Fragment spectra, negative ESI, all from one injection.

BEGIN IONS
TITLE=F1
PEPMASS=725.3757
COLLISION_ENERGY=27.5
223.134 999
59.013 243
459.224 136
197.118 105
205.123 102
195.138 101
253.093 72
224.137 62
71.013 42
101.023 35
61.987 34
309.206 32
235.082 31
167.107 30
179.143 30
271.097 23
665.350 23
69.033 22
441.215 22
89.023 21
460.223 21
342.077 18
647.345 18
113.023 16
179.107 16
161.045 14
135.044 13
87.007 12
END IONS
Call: Formula candidates: C38H53N4O10- (89% of fragment height).

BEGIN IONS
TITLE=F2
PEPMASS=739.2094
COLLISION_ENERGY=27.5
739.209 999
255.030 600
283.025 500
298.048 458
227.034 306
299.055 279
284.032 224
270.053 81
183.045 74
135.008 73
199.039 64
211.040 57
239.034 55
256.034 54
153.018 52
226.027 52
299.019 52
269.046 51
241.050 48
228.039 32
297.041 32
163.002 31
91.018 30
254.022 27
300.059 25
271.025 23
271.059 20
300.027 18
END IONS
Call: [M-H]- of C33H40O19; a weak lead is COc1cc(O)c2c(=O)c(OC3OC(COC4OC(C)C(O)C(O)C4O)C(O)C(O)C3OC3OCC(O)C(O)C3O)c(-c3ccc(O)cc3)oc2c1 or something close to it. Estimated probability 0.52.
Peak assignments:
- 153.018 C7H5O4-
- 183.045 C12H7O2-
- 199.039 C12H7O3-
- 211.040 C13H7O3-
- 227.034 C13H7O4-
- 241.050 C14H9O4-
- 269.046 C15H9O5-
- 270.053 C15H10O5-•
- 284.032 C15H8O6-•
- 297.041 C16H9O6-
- 298.048 C16H10O6-•
- 739.209 C33H39O19- (precursor)

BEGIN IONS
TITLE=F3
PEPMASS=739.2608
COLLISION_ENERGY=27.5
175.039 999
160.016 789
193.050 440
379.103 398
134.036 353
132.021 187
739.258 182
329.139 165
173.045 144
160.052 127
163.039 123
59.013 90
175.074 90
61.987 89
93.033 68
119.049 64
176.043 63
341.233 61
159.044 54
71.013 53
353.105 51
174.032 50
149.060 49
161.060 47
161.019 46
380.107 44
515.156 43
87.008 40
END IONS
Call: C38H43O15-; most likely C38H44O15 as [M-H]-. No structure assigned. Estimated probability 0.83.
Peak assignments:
- 119.049 C8H7O-
- 134.036 C8H6O2-•
- 149.060 C9H9O2-
- 159.044 C10H7O2-
- 160.052 C10H8O2-•
- 161.060 C10H9O2-
- 163.039 C9H7O3-
- 173.045 C7H9O5-
- 175.039 C10H7O3-
- 193.050 C10H9O4-
- 329.139 C19H21O5-
- 341.233 C19H33O5-
- 379.103 C18H19O9-
- 515.156 C26H27O11-
- 739.258 C38H43O15- (precursor)

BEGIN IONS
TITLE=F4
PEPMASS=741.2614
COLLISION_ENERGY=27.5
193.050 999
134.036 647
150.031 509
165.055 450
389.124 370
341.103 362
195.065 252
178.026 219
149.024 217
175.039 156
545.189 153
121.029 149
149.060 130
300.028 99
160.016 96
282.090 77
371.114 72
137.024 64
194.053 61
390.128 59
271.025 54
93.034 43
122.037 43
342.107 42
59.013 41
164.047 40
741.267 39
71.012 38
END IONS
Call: Tentative composition C34H45O18-. Estimated probability 0.89.
Peak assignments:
- 93.034 C6H5O-
- 121.029 C7H5O2-
- 134.036 C8H6O2-•
- 137.024 C7H5O3-
- 149.024 C8H5O3-
- 150.031 C8H6O3-•
- 165.055 C9H9O3-
- 175.039 C10H7O3-
- 178.026 C9H6O4-•
- 193.050 C10H9O4-
- 195.065 C10H11O4-
- 341.103 C19H17O6-
- 371.114 C20H19O7-
- 389.124 C20H21O8-
- 545.189 C24H33O14-
- 741.267 C34H45O18- (precursor)

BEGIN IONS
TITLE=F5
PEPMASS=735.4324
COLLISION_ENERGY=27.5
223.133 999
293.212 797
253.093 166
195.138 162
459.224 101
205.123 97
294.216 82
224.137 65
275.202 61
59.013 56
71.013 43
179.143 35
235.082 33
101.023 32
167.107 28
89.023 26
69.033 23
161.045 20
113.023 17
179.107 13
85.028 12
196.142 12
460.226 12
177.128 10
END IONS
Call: Tentative composition C40H63O12-. Estimated probability 0.51.
Peak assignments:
- 195.138 C12H19O2-
- 205.123 C13H17O2-
- 223.133 C13H19O3-
- 253.093 C9H17O8-
- 275.202 C18H27O2-
- 293.212 C18H29O3-
- 459.224 C22H35O10-

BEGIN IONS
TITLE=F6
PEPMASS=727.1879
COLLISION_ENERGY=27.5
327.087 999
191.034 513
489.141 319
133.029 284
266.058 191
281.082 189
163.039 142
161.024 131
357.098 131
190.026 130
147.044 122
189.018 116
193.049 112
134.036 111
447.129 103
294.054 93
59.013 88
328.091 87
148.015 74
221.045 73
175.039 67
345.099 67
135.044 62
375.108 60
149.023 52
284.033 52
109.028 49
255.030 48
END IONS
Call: Tentative composition C35H35O17-. Estimated probability 0.83.
Peak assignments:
- 133.029 C8H5O2-
- 134.036 C8H6O2-•
- 135.044 C8H7O2-
- 161.024 C9H5O3-
- 163.039 C9H7O3-
- 175.039 C10H7O3-
- 190.026 C10H6O4-•
- 191.034 C10H7O4-
- 221.045 C11H9O5-
- 266.058 C16H10O4-•
- 281.082 C17H13O4-
- 327.087 C18H15O6-
- 345.099 C18H17O7-
- 357.098 C19H17O7-
- 375.108 C19H19O8-
- 447.129 C22H23O10-
- 489.141 C24H25O11-

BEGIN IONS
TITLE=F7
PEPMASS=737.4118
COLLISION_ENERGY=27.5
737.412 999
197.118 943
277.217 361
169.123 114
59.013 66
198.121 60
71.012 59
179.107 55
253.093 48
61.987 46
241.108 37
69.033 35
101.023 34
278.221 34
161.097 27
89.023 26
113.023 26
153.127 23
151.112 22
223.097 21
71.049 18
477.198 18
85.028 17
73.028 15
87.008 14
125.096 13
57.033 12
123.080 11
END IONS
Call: C39H61O13-; most likely C39H62O13 as [M-H]-. No structure assigned. Estimated probability 0.77.
Peak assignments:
- 169.123 C10H17O2-
- 179.107 C11H15O2-
- 197.118 C11H17O3-
- 253.093 C9H17O8-
- 277.217 C18H29O2-
- 737.412 C39H61O13- (precursor)

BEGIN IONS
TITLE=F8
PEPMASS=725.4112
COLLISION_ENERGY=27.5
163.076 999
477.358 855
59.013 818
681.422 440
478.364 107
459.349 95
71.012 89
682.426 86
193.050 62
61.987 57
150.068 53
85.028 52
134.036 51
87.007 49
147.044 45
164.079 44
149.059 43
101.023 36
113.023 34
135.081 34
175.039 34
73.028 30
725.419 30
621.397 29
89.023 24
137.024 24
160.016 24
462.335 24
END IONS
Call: Tentative composition C38H61O13-. Estimated probability 0.88.
Peak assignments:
- 163.076 C10H11O2-
- 193.050 C10H9O4-
- 459.349 C29H47O4-
- 477.358 C29H49O5-
- 681.422 C37H61O11- loss of CO2
- 725.419 C38H61O13- (precursor)

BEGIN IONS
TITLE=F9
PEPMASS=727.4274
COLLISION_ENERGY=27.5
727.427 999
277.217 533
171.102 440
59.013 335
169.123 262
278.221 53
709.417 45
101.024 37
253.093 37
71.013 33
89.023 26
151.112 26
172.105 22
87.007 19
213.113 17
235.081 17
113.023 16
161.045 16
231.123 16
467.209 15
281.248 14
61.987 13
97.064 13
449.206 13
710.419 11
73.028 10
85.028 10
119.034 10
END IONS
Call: C38H63O13-; most likely C38H64O13 as [M-H]-. No structure assigned. Estimated probability 0.78.
Peak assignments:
- 101.024 C4H5O3-
- 169.123 C10H17O2-
- 171.102 C9H15O3-
- 253.093 C9H17O8-
- 277.217 C18H29O2-
- 709.417 C38H61O12- loss of H2O
- 727.427 C38H63O13- (precursor)

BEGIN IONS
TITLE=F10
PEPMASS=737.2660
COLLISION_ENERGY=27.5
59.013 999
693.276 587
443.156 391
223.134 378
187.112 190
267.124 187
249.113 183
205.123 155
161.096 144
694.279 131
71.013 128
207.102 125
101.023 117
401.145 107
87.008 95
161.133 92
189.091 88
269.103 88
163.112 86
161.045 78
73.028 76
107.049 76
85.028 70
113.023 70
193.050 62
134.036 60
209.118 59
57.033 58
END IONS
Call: Tentative composition C35H45O17-. Estimated probability 0.78.
Peak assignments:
- 161.045 C6H9O5-
- 161.096 C11H13O-
- 161.133 C12H17-
- 163.112 C11H15O-
- 187.112 C13H15O-
- 189.091 C12H13O2-
- 193.050 C10H9O4-
- 205.123 C13H17O2-
- 207.102 C12H15O3-
- 209.118 C12H17O3-
- 223.134 C13H19O3-
- 249.113 C14H17O4-
- 267.124 C14H19O5-
- 269.103 C13H17O6-
- 401.145 C18H25O10-
- 443.156 C20H27O11-
- 693.276 C34H45O15- loss of CO2

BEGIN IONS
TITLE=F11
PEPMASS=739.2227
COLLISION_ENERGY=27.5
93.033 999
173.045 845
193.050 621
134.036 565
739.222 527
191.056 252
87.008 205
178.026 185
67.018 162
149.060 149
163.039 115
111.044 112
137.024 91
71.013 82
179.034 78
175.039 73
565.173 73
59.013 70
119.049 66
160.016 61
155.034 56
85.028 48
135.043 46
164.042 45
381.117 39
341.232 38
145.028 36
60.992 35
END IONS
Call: C37H39O16-; most likely C37H40O16 as [M-H]-. No structure assigned. Estimated probability 0.96.
Peak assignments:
- 134.036 C8H6O2-•
- 137.024 C7H5O3-
- 149.060 C9H9O2-
- 155.034 C7H7O4-
- 163.039 C9H7O3-
- 173.045 C7H9O5-
- 175.039 C10H7O3-
- 178.026 C9H6O4-•
- 179.034 C9H7O4-
- 191.056 C7H11O6-
- 193.050 C10H9O4-
- 565.173 C30H29O11-
- 739.222 C37H39O16- (precursor)

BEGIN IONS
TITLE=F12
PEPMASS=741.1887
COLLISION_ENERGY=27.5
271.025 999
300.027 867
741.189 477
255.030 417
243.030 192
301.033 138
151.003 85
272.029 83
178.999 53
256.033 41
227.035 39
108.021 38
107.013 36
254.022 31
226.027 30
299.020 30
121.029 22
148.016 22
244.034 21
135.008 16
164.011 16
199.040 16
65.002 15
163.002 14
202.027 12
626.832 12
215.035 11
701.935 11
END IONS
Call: [M-H]- of C32H38O20; a weak lead is CC1OC(OCC2OC(Oc3c(-c4ccc(O)c(O)c4)oc4cc(O)cc(O)c4c3=O)C(OC3OCC(O)(CO)C3O)C(O)C2O)C(O)C(O)C1O or something close to it. Class: Flavonoids. Estimated probability 0.52.
Peak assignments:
- 243.030 C13H7O5-
- 300.027 C15H8O7-•
- 741.189 C32H37O20- (precursor)
Ranked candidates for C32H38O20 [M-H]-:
- CC1OC(OCC2OC(Oc3c(-c4ccc(O)c(O)c4)oc4cc(O)cc(O)c4c3=O)C(OC3OCC(O)(CO)C3O)C(O)C2O)C(O)C(O)C1O: 20%
- Helicianeoide B, CC1OC(Oc2c(-c3ccc(O)c(O)c3)oc3cc(O)cc(O)c3c2=O)C(OC2OC(COC3OCC(O)C(O)C3O)C(O)C(O)C2O)C(O)C1O: 5%
- quercetin 3-(2G-xylosylrutinoside), CC1OC(OCC2OC(Oc3c(-c4ccc(O)c(O)c4)oc4cc(O)cc(O)c4c3=O)C(OC3OCC(O)C(O)C3O)C(O)C2O)C(O)C(O)C1O: 5%
- other: 70%

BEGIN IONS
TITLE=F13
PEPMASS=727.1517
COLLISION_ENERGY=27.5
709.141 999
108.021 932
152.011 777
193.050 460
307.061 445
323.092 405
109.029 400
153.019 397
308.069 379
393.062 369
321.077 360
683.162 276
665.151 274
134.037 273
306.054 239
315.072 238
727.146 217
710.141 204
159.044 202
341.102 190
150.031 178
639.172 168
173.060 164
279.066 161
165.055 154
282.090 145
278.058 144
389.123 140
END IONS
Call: Tentative composition C34H31O18-. Estimated probability 0.59.
Peak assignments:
- 109.029 C6H5O2-
- 134.037 C8H6O2-•
- 150.031 C8H6O3-•
- 152.011 C7H4O4-•
- 153.019 C7H5O4-
- 159.044 C10H7O2-
- 165.055 C9H9O3-
- 173.060 C11H9O2-
- 193.050 C10H9O4-
- 278.058 C17H10O4-•
- 279.066 C17H11O4-
- 282.090 C17H14O4-•
- 306.054 C18H10O5-•
- 307.061 C18H11O5-
- 308.069 C18H12O5-•
- 315.072 C13H15O9-
- 321.077 C19H13O5-
- 323.092 C19H15O5-
- 341.102 C19H17O6-
- 389.123 C20H21O8-
- 393.062 C21H13O8-
- 639.172 C32H31O14- loss of C2O4
- 665.151 C33H29O15- loss of CH2O3
- 683.162 C33H31O16- loss of CO2
- 709.141 C34H29O17- loss of H2O
- 727.146 C34H31O18- (precursor)

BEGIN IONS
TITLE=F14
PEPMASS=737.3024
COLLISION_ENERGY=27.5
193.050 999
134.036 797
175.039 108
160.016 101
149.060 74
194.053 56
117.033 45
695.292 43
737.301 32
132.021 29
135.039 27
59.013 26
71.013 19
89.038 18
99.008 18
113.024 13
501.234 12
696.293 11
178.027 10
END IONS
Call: Tentative composition C36H49O16-. Estimated probability 0.58.
Peak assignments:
- 134.036 C8H6O2-•
- 149.060 C9H9O2-
- 175.039 C10H7O3-
- 193.050 C10H9O4-
- 695.292 C34H47O15- loss of C2H2O
- 737.301 C36H49O16- (precursor)

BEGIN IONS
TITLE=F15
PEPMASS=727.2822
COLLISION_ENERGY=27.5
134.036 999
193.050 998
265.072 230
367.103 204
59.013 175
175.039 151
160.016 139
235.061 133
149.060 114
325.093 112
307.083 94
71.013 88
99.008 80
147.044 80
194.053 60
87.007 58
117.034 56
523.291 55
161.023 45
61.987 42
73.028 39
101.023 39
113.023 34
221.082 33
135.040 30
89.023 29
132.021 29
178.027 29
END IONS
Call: Tentative composition C34H47O17-. Estimated probability 0.66.
Peak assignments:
- 134.036 C8H6O2-•
- 147.044 C9H7O2-
- 149.060 C9H9O2-
- 175.039 C10H7O3-
- 193.050 C10H9O4-
- 235.061 C12H11O5-
- 265.072 C13H13O6-
- 307.083 C15H15O7-
- 325.093 C15H17O8-
- 367.103 C17H19O9-
- 523.291 C28H43O9-

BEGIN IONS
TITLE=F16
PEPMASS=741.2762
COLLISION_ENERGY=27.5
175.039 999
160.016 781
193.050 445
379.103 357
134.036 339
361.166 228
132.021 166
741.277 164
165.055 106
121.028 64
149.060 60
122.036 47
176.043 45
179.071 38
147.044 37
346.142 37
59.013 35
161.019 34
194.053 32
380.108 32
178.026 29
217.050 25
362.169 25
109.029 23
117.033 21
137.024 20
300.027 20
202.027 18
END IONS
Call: Tentative composition C38H45O15-. Estimated probability 0.87.
Peak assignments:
- 134.036 C8H6O2-•
- 149.060 C9H9O2-
- 165.055 C9H9O3-
- 175.039 C10H7O3-
- 193.050 C10H9O4-
- 361.166 C20H25O6-
- 379.103 C18H19O9-
- 741.277 C38H45O15- (precursor)

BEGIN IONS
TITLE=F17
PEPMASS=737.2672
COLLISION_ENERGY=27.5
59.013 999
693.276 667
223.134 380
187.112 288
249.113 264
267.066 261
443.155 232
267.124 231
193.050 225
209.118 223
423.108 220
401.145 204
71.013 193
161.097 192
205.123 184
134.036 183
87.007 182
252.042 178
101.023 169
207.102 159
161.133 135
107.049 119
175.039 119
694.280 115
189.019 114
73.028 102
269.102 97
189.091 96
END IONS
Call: Tentative composition C35H45O17-. Estimated probability 0.78.
Peak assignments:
- 161.097 C11H13O-
- 161.133 C12H17-
- 175.039 C10H7O3-
- 187.112 C13H15O-
- 189.091 C12H13O2-
- 193.050 C10H9O4-
- 205.123 C13H17O2-
- 207.102 C12H15O3-
- 209.118 C12H17O3-
- 223.134 C13H19O3-
- 249.113 C14H17O4-
- 252.042 C15H8O4-•
- 267.066 C16H11O4-
- 267.124 C14H19O5-
- 269.102 C13H17O6-
- 401.145 C18H25O10-
- 423.108 C23H19O8-
- 443.155 C20H27O11-
- 693.276 C34H45O15- loss of CO2

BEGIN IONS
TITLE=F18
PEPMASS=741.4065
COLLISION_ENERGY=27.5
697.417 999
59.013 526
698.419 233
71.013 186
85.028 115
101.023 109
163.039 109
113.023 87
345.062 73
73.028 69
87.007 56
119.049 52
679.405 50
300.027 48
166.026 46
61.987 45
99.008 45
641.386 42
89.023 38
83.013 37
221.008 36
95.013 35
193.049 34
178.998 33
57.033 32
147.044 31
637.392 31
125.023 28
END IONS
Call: Tentative composition C38H61O14-. This spectrum alone may not be enough to confirm it.

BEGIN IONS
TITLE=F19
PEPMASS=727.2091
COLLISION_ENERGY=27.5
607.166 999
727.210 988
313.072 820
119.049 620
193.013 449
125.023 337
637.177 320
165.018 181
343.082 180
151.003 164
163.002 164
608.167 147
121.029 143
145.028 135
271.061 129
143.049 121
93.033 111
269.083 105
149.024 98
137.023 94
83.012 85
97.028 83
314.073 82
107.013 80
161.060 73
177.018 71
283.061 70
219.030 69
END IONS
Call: C32H39O19-; most likely C32H40O19 as [M-H]-. No structure assigned. Estimated probability 0.75.
Peak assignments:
- 119.049 C8H7O-
- 121.029 C7H5O2-
- 143.049 C10H7O-
- 149.024 C8H5O3-
- 161.060 C10H9O2-
- 165.018 C8H5O4-
- 193.013 C9H5O5-
- 219.030 C11H7O5-
- 271.061 C15H11O5-
- 283.061 C16H11O5-
- 313.072 C17H13O6-
- 343.082 C18H15O7-
- 607.166 C28H31O15-
- 637.177 C29H33O16- loss of C3H6O3
- 727.210 C32H39O19- (precursor)
